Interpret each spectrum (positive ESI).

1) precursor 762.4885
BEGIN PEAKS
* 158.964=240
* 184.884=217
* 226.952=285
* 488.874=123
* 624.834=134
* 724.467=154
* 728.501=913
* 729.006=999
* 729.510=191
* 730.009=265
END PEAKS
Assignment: Losses from the precursor: H2S to 728.501. No formula scored well. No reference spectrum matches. Eluted at 493 s.

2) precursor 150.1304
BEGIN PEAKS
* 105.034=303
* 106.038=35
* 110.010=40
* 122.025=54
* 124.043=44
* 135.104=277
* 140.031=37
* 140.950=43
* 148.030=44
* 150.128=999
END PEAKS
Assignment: Tentative composition C10H16N+. Eluted at 715 s.

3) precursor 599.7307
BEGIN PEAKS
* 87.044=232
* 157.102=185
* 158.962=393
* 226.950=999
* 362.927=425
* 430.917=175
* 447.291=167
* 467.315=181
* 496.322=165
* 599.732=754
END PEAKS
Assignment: Low-mass fragments fit 87.044 C4H7O2+. No formula scored well. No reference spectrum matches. Eluted at 563 s.

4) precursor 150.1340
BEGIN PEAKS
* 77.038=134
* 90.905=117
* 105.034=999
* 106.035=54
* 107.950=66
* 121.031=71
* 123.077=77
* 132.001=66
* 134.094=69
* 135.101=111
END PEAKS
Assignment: No formula scored well. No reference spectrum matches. Eluted at 765 s.

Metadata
Sample origin: Homo sapiens
Acquired on: maXis
Study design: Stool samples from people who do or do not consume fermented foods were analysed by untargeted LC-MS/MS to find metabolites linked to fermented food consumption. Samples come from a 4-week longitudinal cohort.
This injection: material: feces
Dataset: Danone fermentation study
Accession: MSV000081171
